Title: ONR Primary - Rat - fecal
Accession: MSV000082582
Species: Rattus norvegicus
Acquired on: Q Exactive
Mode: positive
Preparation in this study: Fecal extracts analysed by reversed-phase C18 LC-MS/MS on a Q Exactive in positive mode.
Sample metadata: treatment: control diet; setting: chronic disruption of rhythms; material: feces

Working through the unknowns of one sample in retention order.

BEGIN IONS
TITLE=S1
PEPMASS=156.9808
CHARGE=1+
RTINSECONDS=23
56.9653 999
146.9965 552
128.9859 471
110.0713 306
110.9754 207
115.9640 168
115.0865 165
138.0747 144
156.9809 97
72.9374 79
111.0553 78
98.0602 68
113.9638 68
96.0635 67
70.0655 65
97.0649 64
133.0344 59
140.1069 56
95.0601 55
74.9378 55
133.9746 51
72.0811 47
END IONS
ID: Precursor loses CO to 128.9859, CH2O2 to 110.9754. No formula scored well. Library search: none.

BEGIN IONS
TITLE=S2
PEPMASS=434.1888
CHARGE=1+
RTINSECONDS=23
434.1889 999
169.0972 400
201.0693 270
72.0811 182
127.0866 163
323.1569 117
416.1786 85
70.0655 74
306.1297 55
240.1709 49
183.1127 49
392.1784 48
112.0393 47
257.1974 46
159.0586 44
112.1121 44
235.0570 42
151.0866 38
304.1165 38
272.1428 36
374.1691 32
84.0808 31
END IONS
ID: Ion C17H32N5O4S2+, likely [M+H]+ of C17H31N5O4S2; structure open. Estimated probability 0.87.
Peak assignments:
  m/z 434.1889 C17H32N5O4S2+ precursor
  m/z 416.1786 C17H30N5O3S2+
  m/z 392.1784 C15H30N5O3S2+
  m/z 374.1691 C15H28N5O2S2+
  m/z 323.1569 C12H27N4O2S2+
  m/z 306.1297 C12H24N3O2S2+
  m/z 272.1428 C12H22N3O2S+
  m/z 257.1974 C12H25N4O2+
  m/z 240.1709 C12H22N3O2+
  m/z 183.1127 C9H15N2O2+
  m/z 169.0972 C8H13N2O2+
  m/z 159.0586 C6H11N2OS+
  m/z 151.0866 C8H11N2O+
  m/z 127.0866 C6H11N2O+
  m/z 112.1121 C7H14N+
  m/z 112.0393 C5H6NO2+
  m/z 84.0808 C5H10N+
  m/z 72.0811 C4H10N+
  m/z 70.0655 C4H8N+

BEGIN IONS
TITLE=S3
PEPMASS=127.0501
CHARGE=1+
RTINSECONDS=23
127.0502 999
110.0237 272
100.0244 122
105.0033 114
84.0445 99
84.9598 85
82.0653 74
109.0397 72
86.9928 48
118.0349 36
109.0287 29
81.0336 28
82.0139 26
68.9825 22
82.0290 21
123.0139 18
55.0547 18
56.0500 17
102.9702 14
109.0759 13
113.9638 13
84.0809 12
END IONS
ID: [M+H]+ of C5H6N2O2; best candidate, uncertain: Thymine, Cc1cnc(O)nc1O.

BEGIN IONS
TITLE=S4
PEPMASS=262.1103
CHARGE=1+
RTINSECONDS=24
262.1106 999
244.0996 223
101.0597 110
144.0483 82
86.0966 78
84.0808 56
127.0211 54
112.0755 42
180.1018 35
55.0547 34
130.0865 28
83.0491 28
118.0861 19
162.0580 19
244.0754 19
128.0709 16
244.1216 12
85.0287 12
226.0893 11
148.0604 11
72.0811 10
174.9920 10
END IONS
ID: Best ion formula, uncertain: C11H20NO4S+. This scan alone may not settle the call. Estimated probability 0.75.
Peak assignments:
  m/z 262.1106 C11H20NO4S+ precursor
  m/z 244.0996 C11H18NO3S+
  m/z 226.0893 C11H16NO2S+
  m/z 180.1018 C10H14NO2+
  m/z 162.0580 C6H12NO2S+
  m/z 148.0604 C5H10NO4+
  m/z 144.0483 C6H10NOS+
  m/z 130.0865 C6H12NO2+
  m/z 128.0709 C6H10NO2+
  m/z 127.0211 C6H7OS+
  m/z 118.0861 C5H12NO2+
  m/z 112.0755 C6H10NO+
  m/z 101.0597 C5H9O2+
  m/z 86.0966 C5H12N+
  m/z 85.0287 C4H5O2+
  m/z 84.0808 C5H10N+
  m/z 83.0491 C5H7O+
  m/z 72.0811 C4H10N+
  m/z 55.0547 C4H7+

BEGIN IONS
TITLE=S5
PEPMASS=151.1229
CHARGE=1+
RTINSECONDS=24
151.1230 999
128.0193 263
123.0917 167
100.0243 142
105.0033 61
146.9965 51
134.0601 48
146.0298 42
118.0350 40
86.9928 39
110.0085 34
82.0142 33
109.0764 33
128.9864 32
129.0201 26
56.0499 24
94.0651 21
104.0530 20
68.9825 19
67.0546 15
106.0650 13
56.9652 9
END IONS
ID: Composition C9H15N2+; not identified further. This scan alone may not settle the call.

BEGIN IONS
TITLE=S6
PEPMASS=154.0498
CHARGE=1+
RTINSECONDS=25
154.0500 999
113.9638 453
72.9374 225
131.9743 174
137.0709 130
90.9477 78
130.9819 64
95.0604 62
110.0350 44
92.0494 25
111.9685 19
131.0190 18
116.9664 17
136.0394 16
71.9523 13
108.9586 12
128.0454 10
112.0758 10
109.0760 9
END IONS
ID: Best ion formula, uncertain: C7H8NO3+.

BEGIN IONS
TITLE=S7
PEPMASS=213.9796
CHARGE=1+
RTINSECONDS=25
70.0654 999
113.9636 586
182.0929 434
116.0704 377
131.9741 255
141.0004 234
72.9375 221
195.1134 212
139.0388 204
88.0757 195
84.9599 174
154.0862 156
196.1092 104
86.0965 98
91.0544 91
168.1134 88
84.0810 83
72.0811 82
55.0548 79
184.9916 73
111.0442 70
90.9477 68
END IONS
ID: Likely inorganic or metal-containing ion. This scan alone may not settle the call. Estimated probability 0.78.

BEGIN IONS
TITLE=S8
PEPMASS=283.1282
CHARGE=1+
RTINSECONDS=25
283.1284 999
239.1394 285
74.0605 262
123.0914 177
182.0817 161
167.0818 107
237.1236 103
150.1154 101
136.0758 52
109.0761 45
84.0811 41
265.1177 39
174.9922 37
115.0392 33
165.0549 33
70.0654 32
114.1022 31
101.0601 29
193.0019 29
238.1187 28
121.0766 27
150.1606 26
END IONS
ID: [M+H]+ of C13H18N2O5; probably Thr-Tyr, CC(O)C(N)C(=O)NC(Cc1ccc(O)cc1)C(=O)O or a near isomer. Estimated probability 0.73.
Peak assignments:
  m/z 283.1284 C13H19N2O5+ precursor
  m/z 265.1177 C13H17N2O4+
  m/z 239.1394 C12H19N2O3+
  m/z 237.1236 C12H17N2O3+
  m/z 182.0817 C9H12NO3+
  m/z 167.0818 C8H11N2O2+
  m/z 165.0549 C9H9O3+
  m/z 150.1154 C9H14N2+•
  m/z 136.0758 C8H10NO+
  m/z 123.0914 C7H11N2+
  m/z 121.0766 C7H9N2+
  m/z 115.0392 C5H7O3+
  m/z 109.0761 C6H9N2+
  m/z 101.0601 C5H9O2+
  m/z 84.0811 C5H10N+
  m/z 74.0605 C3H8NO+
  m/z 70.0654 C4H8N+
Possible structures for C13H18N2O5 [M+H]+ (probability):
  Thr-Tyr, CC(O)C(N)C(=O)NC(Cc1ccc(O)cc1)C(=O)O, p=73%
  none of these, p=27%

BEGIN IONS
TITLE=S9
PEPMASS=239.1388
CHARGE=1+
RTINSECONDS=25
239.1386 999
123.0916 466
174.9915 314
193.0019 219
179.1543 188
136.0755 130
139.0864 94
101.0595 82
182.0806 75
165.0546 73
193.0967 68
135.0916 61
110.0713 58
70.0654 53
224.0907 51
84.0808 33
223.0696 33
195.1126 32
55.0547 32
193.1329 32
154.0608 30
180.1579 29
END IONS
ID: Best ion formula, uncertain: C12H19N2O3+. This scan alone may not settle the call. Estimated probability 0.85.
Peak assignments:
  m/z 239.1386 C12H19N2O3+ precursor
  m/z 195.1126 C10H15N2O2+
  m/z 193.1329 C11H17N2O+
  m/z 193.0967 C10H13N2O2+
  m/z 182.0806 C9H12NO3+
  m/z 165.0546 C9H9O3+
  m/z 139.0864 C7H11N2O+
  m/z 136.0755 C8H10NO+
  m/z 135.0916 C8H11N2+
  m/z 123.0916 C7H11N2+
  m/z 101.0595 C5H9O2+
  m/z 84.0808 C5H10N+
  m/z 70.0654 C4H8N+
  m/z 55.0547 C4H7+
Possible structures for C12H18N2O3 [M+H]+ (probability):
  NCCCNC(Cc1ccc(O)cc1)C(=O)O, p=20%
  none of these, p=80%

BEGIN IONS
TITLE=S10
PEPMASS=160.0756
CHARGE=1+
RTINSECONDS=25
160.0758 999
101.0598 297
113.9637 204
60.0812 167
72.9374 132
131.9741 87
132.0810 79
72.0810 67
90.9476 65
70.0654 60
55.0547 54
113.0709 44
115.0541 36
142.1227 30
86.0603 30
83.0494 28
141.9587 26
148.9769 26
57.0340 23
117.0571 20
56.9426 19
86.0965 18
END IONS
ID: Best ion formula, uncertain: C10H10NO+.

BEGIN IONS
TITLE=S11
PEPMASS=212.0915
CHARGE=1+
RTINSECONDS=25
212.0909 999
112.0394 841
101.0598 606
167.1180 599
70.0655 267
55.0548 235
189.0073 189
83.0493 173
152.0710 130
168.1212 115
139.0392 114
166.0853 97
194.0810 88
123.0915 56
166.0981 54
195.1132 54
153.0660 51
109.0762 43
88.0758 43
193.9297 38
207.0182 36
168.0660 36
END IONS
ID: Ion C10H14NO4+, likely [M+H]+ of C10H13NO4; structure open. Estimated probability 0.82.
Peak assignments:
  m/z 212.0909 C10H14NO4+ precursor
  m/z 194.0810 C10H12NO3+
  m/z 168.0660 C8H10NO3+
  m/z 152.0710 C8H10NO2+
  m/z 139.0392 C7H7O3+
  m/z 112.0394 C5H6NO2+
  m/z 101.0598 C5H9O2+
  m/z 88.0758 C4H10NO+
  m/z 83.0493 C5H7O+
  m/z 70.0655 C4H8N+
  m/z 55.0548 C4H7+

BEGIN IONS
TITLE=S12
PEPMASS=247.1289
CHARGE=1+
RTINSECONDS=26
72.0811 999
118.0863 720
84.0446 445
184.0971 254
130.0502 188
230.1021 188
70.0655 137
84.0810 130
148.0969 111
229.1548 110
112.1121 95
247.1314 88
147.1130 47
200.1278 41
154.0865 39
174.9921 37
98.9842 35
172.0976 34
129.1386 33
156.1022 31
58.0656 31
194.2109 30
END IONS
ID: [M+H]+ of C10H18N2O5; best candidate, uncertain: gamma-glutamylvaline, CC(C)C(NC(=O)CCC(N)C(=O)O)C(=O)O. Estimated probability 0.68.
Peak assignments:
  m/z 247.1314 C10H19N2O5+ precursor
  m/z 230.1021 C10H16NO5+
  m/z 184.0971 C9H14NO3+
  m/z 148.0969 C6H14NO3+
  m/z 147.1130 C6H15N2O2+
  m/z 130.0502 C5H8NO3+
  m/z 118.0863 C5H12NO2+
  m/z 112.1121 C7H14N+
  m/z 84.0810 C5H10N+
  m/z 84.0446 C4H6NO+
  m/z 72.0811 C4H10N+
  m/z 70.0655 C4H8N+
Possible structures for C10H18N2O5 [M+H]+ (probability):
  gamma-glutamylvaline, CC(C)C(NC(=O)CCC(N)C(=O)O)C(=O)O, p=68%
  2-amino-5-[[(1S)-1-carboxybutyl]amino]-5-oxopentanoic acid, CCCC(NC(=O)CCC(N)C(=O)O)C(=O)O, p=4%
  none of these, p=28%

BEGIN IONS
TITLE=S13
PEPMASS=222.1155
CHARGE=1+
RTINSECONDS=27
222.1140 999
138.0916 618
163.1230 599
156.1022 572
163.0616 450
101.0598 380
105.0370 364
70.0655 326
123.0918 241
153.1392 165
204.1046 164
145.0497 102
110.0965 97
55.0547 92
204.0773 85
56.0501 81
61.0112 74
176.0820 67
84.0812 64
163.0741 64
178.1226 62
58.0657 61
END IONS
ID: Precursor loses H2O to 204.1046. Small ions: 101.0598 C5H9O2+, 84.0812 C5H10N+, 70.0655 C4H8N+, 58.0657 C3H8N+, 56.0501 C3H6N+, 55.0547 C4H7+. Commonly read as 70.0655 (proline immonium), though other structures fit. No formula scored well. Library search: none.

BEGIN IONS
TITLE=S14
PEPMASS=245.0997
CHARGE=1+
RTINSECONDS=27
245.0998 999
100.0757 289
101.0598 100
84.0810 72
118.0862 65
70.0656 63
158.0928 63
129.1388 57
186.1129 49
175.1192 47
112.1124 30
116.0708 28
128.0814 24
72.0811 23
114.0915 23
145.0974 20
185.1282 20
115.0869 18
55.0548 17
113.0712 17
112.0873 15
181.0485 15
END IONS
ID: Small ions: 128.0814 C5H10N3O+, 116.0708 C5H10NO2+, 115.0869 C5H11N2O+, 114.0915 C6H12NO+, 113.0712 C5H9N2O+, 101.0598 C5H9O2+, 100.0757 C5H10NO+, 84.0810 C5H10N+, 72.0811 C4H10N+, 70.0656 C4H8N+, 55.0548 C4H7+. Commonly read as 84.0810 (lysine or pipecolate immonium), 70.0656 (proline immonium), though other structures fit. No formula scored well. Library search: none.

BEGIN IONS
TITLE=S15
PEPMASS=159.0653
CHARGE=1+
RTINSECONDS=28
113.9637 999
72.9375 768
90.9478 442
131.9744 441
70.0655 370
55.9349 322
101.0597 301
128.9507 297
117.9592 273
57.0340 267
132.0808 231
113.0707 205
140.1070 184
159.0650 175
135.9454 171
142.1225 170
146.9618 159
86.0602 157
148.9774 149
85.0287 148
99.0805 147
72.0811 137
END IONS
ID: Small ions: 113.0707 C5H9N2O+, 101.0597 C5H9O2+, 99.0805 C6H11O+, 86.0602 C4H8NO+, 85.0287 C4H5O2+, 57.0340 C3H5O+. No formula scored well. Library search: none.

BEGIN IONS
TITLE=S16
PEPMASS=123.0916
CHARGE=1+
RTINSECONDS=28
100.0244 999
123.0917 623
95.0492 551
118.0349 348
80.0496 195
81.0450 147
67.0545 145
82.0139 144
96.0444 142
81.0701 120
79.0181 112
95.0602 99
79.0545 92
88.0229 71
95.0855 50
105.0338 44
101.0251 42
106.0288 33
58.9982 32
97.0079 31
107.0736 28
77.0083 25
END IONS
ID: Best ion formula, uncertain: C7H11N2+. This scan alone may not settle the call.

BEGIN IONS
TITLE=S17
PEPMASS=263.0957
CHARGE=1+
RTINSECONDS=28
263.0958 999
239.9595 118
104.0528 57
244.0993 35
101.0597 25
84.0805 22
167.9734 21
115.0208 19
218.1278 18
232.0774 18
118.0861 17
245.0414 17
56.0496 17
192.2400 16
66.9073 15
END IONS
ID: Best ion formula, uncertain: C12H15N4OS+. This scan alone may not settle the call.

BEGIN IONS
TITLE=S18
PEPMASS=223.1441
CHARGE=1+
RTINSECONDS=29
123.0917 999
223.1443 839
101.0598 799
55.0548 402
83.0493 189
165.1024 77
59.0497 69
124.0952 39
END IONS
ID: Best ion formula, uncertain: C12H19N2O2+. Estimated probability 0.84.
Peak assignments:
  m/z 223.1443 C12H19N2O2+ precursor
  m/z 165.1024 C9H13N2O+
  m/z 123.0917 C7H11N2+
  m/z 101.0598 C5H9O2+
  m/z 83.0493 C5H7O+
  m/z 59.0497 C3H7O+
  m/z 55.0548 C4H7+

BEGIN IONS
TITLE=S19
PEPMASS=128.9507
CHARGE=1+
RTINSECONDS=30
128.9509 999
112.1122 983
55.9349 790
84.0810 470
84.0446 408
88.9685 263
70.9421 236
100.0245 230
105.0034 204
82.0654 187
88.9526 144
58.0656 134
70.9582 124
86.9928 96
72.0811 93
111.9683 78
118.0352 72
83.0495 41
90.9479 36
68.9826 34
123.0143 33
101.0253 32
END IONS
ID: No formula scored well. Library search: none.

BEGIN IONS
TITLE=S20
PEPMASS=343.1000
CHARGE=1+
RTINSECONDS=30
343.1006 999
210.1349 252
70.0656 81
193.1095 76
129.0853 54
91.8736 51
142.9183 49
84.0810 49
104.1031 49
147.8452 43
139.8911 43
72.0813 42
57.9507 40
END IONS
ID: Small ions: 84.0810 C5H10N+, 72.0813 C4H10N+, 70.0656 C4H8N+. Commonly read as 84.0810 (lysine or pipecolate immonium), 70.0656 (proline immonium), though other structures fit. No formula scored well. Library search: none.

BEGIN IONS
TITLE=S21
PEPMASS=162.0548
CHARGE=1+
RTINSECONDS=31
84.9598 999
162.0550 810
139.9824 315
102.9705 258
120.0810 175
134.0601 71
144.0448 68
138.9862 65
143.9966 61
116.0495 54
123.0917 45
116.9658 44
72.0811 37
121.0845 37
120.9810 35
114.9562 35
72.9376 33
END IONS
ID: Best ion formula, uncertain: C9H8NO2+. Much of the strong signal is not assigned to this ion.

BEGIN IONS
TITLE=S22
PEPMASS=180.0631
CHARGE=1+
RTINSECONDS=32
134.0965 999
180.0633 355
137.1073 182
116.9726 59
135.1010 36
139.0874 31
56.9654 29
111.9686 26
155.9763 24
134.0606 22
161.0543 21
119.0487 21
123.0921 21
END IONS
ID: Composition C7H11NNaO3+; not identified further. Another ion of the same compound would help confirm this. Much of the strong signal is not assigned to this ion.
